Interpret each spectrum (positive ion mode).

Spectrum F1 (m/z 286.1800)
medium (5-20%):
72.081 [C4H10N+], 127.087, 143.118
strong (20-50%):
84.045 [C4H6NO+], 84.081 [C5H10N+], 86.097 [C5H12N+], 110.071
very strong (>50%):
70.065 [C4H8N+], 116.071 [C5H10NO2+ (loss of C13H14)], 173.092
Interpretation: Tentative composition C18H24NO2+. The call may need more than this one scan. RT = 1.3 min

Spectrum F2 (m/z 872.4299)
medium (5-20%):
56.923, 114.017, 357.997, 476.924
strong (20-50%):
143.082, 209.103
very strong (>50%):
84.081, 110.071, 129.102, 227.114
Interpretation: Fragments with one fitting formula: 143.082 C6H11N2O2+, 129.102 C6H13N2O+, 110.071 C5H8N3+, 84.081 C5H10N+. Commonly read as 110.071 (histidine immonium), 84.081 (lysine or pipecolate immonium), though other structures fit. RT = 1.5 min

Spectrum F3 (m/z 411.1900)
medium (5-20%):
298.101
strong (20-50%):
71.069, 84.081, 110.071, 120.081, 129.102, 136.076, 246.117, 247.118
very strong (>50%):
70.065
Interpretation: Fragments with one fitting formula: 136.076 C8H10NO+, 129.102 C6H13N2O+, 120.081 C8H10N+, 110.071 C5H8N3+, 84.081 C5H10N+, 70.065 C4H8N+. Commonly read as 136.076 (tyrosine immonium), 120.081 (phenylalanine immonium), 110.071 (histidine immonium), though other structures fit. RT = 1.3 min

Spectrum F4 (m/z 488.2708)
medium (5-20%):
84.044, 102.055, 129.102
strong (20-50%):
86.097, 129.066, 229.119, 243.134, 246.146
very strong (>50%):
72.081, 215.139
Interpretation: Ranked ion formulas (unconfirmed): C21H38N5O8+ (score 0.08, explains 97%). Fragments with one fitting formula: 129.102 C6H13N2O+, 129.066 C5H9N2O2+, 102.055 C4H8NO2+, 86.097 C5H12N+, 84.044 C4H6NO+, 72.081 C4H10N+. Commonly read as 86.097 (leucine or isoleucine immonium), 84.044 (glutamate or glutamine fragment), though other structures fit. RT = 1.4 min

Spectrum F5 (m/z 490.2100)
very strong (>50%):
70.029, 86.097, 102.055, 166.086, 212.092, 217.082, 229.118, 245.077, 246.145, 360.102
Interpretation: Fragments with one fitting formula: 102.055 C4H8NO2+, 86.097 C5H12N+, 70.029 C3H4NO+. Commonly read as 86.097 (leucine or isoleucine immonium), though other structures fit. RT = 1.5 min

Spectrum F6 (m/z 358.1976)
weak (<5%):
246.117
medium (5-20%):
86.097 [C5H12N+], 148.060 [C5H10NO4+], 183.149 [C10H19N2O+ (loss of C6H9NO5)], 211.144 [C11H19N2O2+ (loss of C5H9NO4)], 358.197 [C16H28N3O6+ (precursor)]
very strong (>50%):
70.065 [C4H8N+], 245.113 [C10H17N2O5+ (loss of C6H11NO)]
Interpretation: [M+H]+ of C16H27N3O6; a weak lead is Ile-Pro-Glu, CCC(C)C(N)C(=O)N1CCCC1C(=O)NC(CCC(=O)O)C(=O)O or something close to it. RT = 1.6 min.
Structure candidates for C16H27N3O6 [M+H]+, most likely first: Ile-Pro-Glu, CCC(C)C(N)C(=O)N1CCCC1C(=O)NC(CCC(=O)O)C(=O)O (0.12); Leu-Pro-Glu, CC(C)CC(N)C(=O)N1CCCC1C(=O)NC(CCC(=O)O)C(=O)O (0.10); something else (0.78)

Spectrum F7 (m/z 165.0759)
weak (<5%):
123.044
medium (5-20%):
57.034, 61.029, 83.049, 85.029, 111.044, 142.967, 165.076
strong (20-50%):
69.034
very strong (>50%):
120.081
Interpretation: Fragments with one fitting formula: 61.029 C2H5O2+, 57.034 C3H5O+. RT = 1.6 min

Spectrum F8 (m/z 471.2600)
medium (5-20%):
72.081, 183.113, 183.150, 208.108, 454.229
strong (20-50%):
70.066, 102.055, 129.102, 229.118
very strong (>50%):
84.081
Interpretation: Ranked ion formulas (unconfirmed): C25H35N4O5+ (score 0.17, explains 92%). Fragments with one fitting formula: 129.102 C6H13N2O+, 102.055 C4H8NO2+, 84.081 C5H10N+, 72.081 C4H10N+, 70.066 C4H8N+. Commonly read as 84.081 (lysine or pipecolate immonium), 70.066 (proline immonium), though other structures fit. RT = 1.6 min

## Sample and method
Source given for the study: food fermentation metagenome
MS platform: Q Exactive
Study design: Untargeted metabolomics of cheese-associated microbial cultures, including bacterial and fungal isolates grown alone and in co-culture with E. coli strains. The design includes monocultures and pairwise co-cultures plus solvent, wash and standard runs.
Preparation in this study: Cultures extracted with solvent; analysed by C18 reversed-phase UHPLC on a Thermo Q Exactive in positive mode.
Run details: method: C18 RP-UHPLC positive, Q Exactive
Dataset: cheese cultures - Jan 2018
